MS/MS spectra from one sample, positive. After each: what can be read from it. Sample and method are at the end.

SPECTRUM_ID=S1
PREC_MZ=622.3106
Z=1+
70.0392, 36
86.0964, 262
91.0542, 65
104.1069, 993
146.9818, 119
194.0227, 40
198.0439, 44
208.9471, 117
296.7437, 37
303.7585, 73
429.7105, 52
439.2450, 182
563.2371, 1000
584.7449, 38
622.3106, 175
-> A weak lead: PC 22:5;O, C30H50NO9P, [M+Na]+. (p = 0.60). tR 8.2 min. Energy setting: 40.
Annotated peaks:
  622.3106 C30H50NNaO9P+ precursor
  563.2371 C27H41NaO9P+
  146.9818 C2H5NaO4P+
  104.1069 C5H14NO+
  91.0542 C7H7+
  86.0964 C5H12N+

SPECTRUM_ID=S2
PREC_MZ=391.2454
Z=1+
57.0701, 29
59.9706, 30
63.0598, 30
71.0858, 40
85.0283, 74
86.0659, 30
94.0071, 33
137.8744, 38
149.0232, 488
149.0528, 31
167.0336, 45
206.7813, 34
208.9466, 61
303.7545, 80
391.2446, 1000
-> Small ions: 85.0283 C4H5O2+, 71.0858 C5H11+, 57.0701 C4H9+. No formula scored well. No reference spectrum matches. tR 8.2 min. Energy setting: 40.

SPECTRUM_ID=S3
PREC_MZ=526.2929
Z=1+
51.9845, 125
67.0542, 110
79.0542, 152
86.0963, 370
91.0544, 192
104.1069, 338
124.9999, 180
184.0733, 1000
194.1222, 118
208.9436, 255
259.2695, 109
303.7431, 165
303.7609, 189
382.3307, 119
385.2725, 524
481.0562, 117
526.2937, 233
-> Best ion formula, uncertain: C27H45NO7P+. (p = 0.56). tR 8.2 min. Energy setting: 40.
Annotated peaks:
  526.2937 C27H45NO7P+ precursor
  385.2725 C25H37O3+
  124.9999 C2H6O4P+
  104.1069 C5H14NO+
  91.0544 C7H7+
  86.0963 C5H12N+
  79.0542 C6H7+
  67.0542 C5H7+

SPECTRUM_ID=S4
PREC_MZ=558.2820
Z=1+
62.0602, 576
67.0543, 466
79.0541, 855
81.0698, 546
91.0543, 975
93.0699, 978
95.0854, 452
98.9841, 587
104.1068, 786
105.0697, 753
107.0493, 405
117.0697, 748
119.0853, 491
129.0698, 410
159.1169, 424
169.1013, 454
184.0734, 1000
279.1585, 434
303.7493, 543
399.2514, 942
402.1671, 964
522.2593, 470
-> Tentative formulas, best first: C27H45NO9P+ (95% of fragment height). The first would be C27H44NO9P as [M+H]+. Under C27H45NO9P+: fragment formulas: 522.2593 C27H41NO7P+, 402.1671 C18H29NO7P+, 279.1585 C16H23O4+, 169.1013 C13H13+, 159.1169 C12H15+, 129.0698 C10H9+, 119.0853 C9H11+, 117.0697 C9H9+, 107.0493 C7H7O+, 105.0697 C8H9+, 104.1068 C5H14NO+, 98.9841 H4O4P+, 95.0854 C7H11+, 93.0699 C7H9+, 91.0543 C7H7+, 81.0698 C6H9+, 79.0541 C6H7+, 67.0543 C5H7+, 62.0602 C2H8NO+. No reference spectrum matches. tR 8.2 min. Energy setting: 40.

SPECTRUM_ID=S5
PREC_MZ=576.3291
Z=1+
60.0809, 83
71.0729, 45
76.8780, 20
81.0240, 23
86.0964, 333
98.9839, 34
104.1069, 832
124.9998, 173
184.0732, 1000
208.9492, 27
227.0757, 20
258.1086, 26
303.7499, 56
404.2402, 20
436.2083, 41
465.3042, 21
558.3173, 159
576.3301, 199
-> Ion C28H51NO9P+, likely [M+H]+ of C28H50NO9P; structure open. (p = 0.97). tR 8.2 min. Energy setting: 40.
Annotated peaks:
  576.3301 C28H51NO9P+ precursor
  558.3173 C28H49NO8P+
  436.2083 C19H35NO8P+
  124.9998 C2H6O4P+
  104.1069 C5H14NO+
  86.0964 C5H12N+
  60.0809 C3H10N+

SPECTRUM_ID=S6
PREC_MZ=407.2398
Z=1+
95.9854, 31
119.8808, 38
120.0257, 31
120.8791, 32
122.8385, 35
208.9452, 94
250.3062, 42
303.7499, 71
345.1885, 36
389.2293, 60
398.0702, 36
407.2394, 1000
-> Best ion formula, uncertain: C21H36NaO6+. A better scan would help confirm this. tR 8.2 min. Energy setting: 40.

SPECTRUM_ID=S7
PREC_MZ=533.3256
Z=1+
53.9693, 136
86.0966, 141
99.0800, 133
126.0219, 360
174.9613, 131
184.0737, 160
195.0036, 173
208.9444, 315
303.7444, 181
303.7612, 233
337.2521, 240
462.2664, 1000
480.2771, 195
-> [M+NH4]+ of C26H45NO7S; probably Taurocholic acid, CC(CCC(=O)NCCS(=O)(=O)O)C1CCC2C3C(O)CC4CC(O)CCC4(C)C3CC(O)C12C or a near isomer. Class: Steroids and steroid derivatives. (p = 0.72). tR 8.2 min. Energy setting: 40.
Annotated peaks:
  480.2771 C26H42NO5S+
  462.2664 C26H40NO4S+
  126.0219 C2H8NO3S+
  99.0800 C6H11O+
  86.0966 C5H12N+

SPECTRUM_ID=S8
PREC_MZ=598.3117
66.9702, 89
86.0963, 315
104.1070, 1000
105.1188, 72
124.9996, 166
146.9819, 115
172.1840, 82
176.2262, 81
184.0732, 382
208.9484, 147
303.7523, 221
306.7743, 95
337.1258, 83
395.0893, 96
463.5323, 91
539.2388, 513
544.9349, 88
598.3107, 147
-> Best ion formula, uncertain: C28H50NNaO9P+. (p = 0.59). tR 8.2 min. Energy setting: 40.
Annotated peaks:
  598.3107 C28H50NNaO9P+ precursor
  539.2388 C25H41NaO9P+
  208.9484 C4H2O8P+
  146.9819 C2H5NaO4P+
  104.1070 C5H14NO+
  86.0963 C5H12N+

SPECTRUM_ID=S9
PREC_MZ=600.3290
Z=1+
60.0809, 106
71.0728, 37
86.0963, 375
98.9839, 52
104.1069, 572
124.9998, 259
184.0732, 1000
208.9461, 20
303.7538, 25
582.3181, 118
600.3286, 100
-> Ion C30H51NO9P+, likely [M+H]+ of C30H50NO9P; structure open. (p = 0.73). tR 8.2 min. Energy setting: 40.
Annotated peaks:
  600.3286 C30H51NO9P+ precursor
  582.3181 C30H49NO8P+
  124.9998 C2H6O4P+
  104.1069 C5H14NO+
  98.9839 H4O4P+
  86.0963 C5H12N+
  60.0809 C3H10N+

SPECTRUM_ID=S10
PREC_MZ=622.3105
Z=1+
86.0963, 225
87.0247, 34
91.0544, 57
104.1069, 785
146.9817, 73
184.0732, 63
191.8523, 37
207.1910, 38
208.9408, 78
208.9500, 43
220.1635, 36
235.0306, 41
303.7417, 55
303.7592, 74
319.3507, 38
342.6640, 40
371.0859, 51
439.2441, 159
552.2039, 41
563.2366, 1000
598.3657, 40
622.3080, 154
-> A weak lead: PC 22:5;O, C30H50NO9P, [M+Na]+. (p = 0.60). tR 8.2 min. Energy setting: 40.
Annotated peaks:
  622.3080 C30H50NNaO9P+ precursor
  563.2366 C27H41NaO9P+
  371.0859 C14H21NaO8P+
  146.9817 C2H5NaO4P+
  104.1069 C5H14NO+
  91.0544 C7H7+
  86.0963 C5H12N+

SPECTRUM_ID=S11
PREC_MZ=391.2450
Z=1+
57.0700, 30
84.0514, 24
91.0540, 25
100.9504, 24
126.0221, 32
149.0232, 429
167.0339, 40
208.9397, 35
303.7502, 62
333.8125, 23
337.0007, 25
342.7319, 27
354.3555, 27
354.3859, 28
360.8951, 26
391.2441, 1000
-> Best ion formula, uncertain: C21H36NaO5+. (p = 0.56). tR 8.2 min. Energy setting: 40.
Chance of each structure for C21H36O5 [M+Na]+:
  CCCCCCCc1ccc(OCCOCCOCCOCCO)cc1 (in silico) (0.08)
  3-[2-hydroxy-3-(4-nonylphenoxy)propoxy]propane-1,2-diol, CCCCCCCCCc1ccc(OCC(O)COCC(O)CO)cc1 (0.04)
  OCCCCCCCCCc1ccc(OCCOCCOCCO)cc1 (in silico) (0.03)
  none of these (0.85)
Annotated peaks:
  391.2441 C21H36NaO5+ precursor
  167.0339 C8H7O4+
  149.0232 C8H5O3+
  91.0540 C7H7+
  57.0700 C4H9+

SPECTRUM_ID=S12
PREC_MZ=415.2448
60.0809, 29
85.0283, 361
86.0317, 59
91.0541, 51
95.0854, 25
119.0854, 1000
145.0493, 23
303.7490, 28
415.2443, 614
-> Small ions: 119.0854 C9H11+, 91.0541 C7H7+, 85.0283 C4H5O2+. Possible markers: 85.0283 (the acylcarnitine marker). Tentative formulas, best first: C20H35N2O7+ (79% of fragment height). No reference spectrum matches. The spectrum may be mixed. tR 8.3 min. Energy setting: 40.

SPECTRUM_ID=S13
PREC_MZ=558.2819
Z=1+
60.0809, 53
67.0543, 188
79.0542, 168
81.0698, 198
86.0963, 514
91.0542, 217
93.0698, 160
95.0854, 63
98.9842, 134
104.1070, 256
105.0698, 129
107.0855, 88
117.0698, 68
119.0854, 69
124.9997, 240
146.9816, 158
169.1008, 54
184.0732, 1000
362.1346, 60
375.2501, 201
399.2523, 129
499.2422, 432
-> Small ions: 169.1008 C13H13+, 119.0854 C9H11+, 117.0698 C9H9+, 107.0855 C8H11+, 105.0698 C8H9+, 104.1070 C5H14NO+, 95.0854 C7H11+, 93.0698 C7H9+, 91.0542 C7H7+, 86.0963 C5H12N+, 81.0698 C6H9+, 79.0542 C6H7+, 67.0543 C5H7+, 60.0809 C3H10N+. Possible markers: 104.1070 (choline), 91.0542 (benzyl or tropylium). No formula scored well. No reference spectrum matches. tR 8.3 min. Energy setting: 40.

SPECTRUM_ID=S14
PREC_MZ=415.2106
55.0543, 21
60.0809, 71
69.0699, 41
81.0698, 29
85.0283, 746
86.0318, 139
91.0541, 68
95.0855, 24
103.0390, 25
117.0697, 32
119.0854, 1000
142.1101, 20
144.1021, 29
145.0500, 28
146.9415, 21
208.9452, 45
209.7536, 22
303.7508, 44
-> Best ion formula, uncertain: C24H31O6+. (p = 0.84) The spectrum may be mixed. tR 8.3 min. Energy setting: 40.
Chance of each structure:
  Schizandrin, COc1cc2c(c(OC)c1OC)-c1c(cc(OC)c(OC)c1OC)CC(C)(O)C(C)C2 as [M+H-H2O]+ (0.07)
  CCc1ccc(C2OC3COC(c4ccc(CC)cc4)OC3C(C(O)CO)O2)cc1 as [M+H]+ (0.05)
  none of these (0.88)
Annotated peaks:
  119.0854 C9H11+
  91.0541 C7H7+
  85.0283 C4H5O2+
  69.0699 C5H9+

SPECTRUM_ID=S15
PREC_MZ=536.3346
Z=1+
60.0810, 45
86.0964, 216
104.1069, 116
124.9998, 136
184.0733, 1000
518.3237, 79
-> A weak lead: LPC 18:2;O, C26H50NO8P, [M+H]+. (p = 0.94). tR 8.3 min. Energy setting: 40.
Annotated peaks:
  518.3237 C26H49NO7P+
  124.9998 C2H6O4P+
  104.1069 C5H14NO+
  86.0964 C5H12N+
  60.0810 C3H10N+

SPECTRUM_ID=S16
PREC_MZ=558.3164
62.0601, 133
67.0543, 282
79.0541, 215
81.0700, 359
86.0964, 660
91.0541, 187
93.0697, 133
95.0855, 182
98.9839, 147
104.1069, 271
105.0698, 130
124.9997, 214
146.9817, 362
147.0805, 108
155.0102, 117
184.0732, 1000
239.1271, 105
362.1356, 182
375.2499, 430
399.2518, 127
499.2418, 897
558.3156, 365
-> Best ion formula, uncertain: C26H50NNaO8P+. (p = 0.79) The spectrum may be mixed. tR 8.3 min. Energy setting: 40.
Annotated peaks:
  558.3156 C26H50NNaO8P+ precursor
  499.2418 C23H41NaO8P+
  375.2499 C21H36NaO4+
  362.1356 C15H25NO7P+
  239.1271 C13H19O4+
  147.0805 C10H11O+
  146.9817 C2H5NaO4P+
  105.0698 C8H9+
  104.1069 C5H14NO+
  95.0855 C7H11+
  93.0697 C7H9+
  91.0541 C7H7+
  86.0964 C5H12N+
  81.0700 C6H9+
  79.0541 C6H7+
  67.0543 C5H7+
  62.0601 C2H8NO+

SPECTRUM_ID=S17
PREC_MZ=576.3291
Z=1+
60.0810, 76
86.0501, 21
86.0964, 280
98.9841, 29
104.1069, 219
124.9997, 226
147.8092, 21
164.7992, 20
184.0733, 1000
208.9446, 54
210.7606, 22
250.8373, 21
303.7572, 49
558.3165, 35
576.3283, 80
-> Ion C28H51NO9P+, likely [M+H]+ of C28H50NO9P; structure open. (p = 0.97). tR 8.3 min. Energy setting: 40.
Annotated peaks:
  576.3283 C28H51NO9P+ precursor
  124.9997 C2H6O4P+
  104.1069 C5H14NO+
  86.0964 C5H12N+
  60.0810 C3H10N+

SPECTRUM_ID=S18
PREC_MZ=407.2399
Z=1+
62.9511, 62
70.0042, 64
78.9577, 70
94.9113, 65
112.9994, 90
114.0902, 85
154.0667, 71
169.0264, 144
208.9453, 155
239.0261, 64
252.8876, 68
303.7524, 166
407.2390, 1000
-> Best ion formula, uncertain: C21H36NaO6+. A better scan would help confirm this. tR 8.3 min. Energy setting: 40.

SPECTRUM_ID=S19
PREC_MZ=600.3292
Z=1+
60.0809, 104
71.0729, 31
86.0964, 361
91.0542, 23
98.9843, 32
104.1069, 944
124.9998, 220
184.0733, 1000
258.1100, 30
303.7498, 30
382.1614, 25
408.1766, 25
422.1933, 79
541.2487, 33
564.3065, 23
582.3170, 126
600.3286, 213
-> Ion C30H51NO9P+, likely [M+H]+ of C30H50NO9P; structure open. Class: Glycerophospholipids. (p = 0.73). tR 8.3 min. Energy setting: 40.
Annotated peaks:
  600.3286 C30H51NO9P+ precursor
  582.3170 C30H49NO8P+
  422.1933 C18H33NO8P+
  124.9998 C2H6O4P+
  104.1069 C5H14NO+
  86.0964 C5H12N+
  60.0809 C3H10N+

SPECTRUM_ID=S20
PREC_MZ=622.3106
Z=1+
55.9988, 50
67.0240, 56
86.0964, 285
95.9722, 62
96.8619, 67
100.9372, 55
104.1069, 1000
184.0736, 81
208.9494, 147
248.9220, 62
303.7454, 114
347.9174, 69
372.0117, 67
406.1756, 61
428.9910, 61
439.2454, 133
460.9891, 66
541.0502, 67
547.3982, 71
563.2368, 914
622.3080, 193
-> A weak lead: PC 22:5;O, C30H50NO9P, [M+Na]+. (p = 0.59). tR 8.3 min. Energy setting: 40.
Annotated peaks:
  622.3080 C30H50NNaO9P+ precursor
  563.2368 C27H41NaO9P+
  406.1756 C19H30NNaO5P+
  104.1069 C5H14NO+
  86.0964 C5H12N+

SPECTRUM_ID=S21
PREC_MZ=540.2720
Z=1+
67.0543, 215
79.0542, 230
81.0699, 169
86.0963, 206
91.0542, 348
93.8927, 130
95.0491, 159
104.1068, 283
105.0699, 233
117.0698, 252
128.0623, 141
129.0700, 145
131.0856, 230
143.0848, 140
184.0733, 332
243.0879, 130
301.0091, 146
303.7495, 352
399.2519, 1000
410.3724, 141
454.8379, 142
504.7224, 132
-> Precursor loses C2H8NO4P to 399.2519. Small ions: 143.0848 C11H11+, 131.0856 C10H11+, 129.0700 C10H9+, 117.0698 C9H9+, 105.0699 C8H9+, 104.1068 C5H14NO+, 95.0491 C6H7O+, 91.0542 C7H7+, 86.0963 C5H12N+, 81.0699 C6H9+, 79.0542 C6H7+, 67.0543 C5H7+. Possible markers: 104.1068 (choline), 91.0542 (benzyl or tropylium). No formula scored well. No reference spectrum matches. tR 8.3 min. Energy setting: 40.

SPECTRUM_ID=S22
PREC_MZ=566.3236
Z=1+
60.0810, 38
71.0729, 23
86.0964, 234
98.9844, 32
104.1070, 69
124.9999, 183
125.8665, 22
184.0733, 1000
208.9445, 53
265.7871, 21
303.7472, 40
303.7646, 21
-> A weak lead: PC 22:5, C30H50NO8P, [M+H-H2O]+. (p = 0.51). tR 8.3 min. Energy setting: 40.
Annotated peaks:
  124.9999 C2H6O4P+
  104.1070 C5H14NO+
  86.0964 C5H12N+

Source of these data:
Organism or sample type: Homo sapiens
Instrument: Thermo Q Exactive HF-X Orbitrap
Method: reversed phase C18, positive mode
Material: monocytes (cultured cells)
Treatment: beta-glucan
This injection: chromatography: Reversed phase; ACQUITY UPLC BEH C18 (100 x 2.1mm,1.7um); sample source: Cultured cells
Study: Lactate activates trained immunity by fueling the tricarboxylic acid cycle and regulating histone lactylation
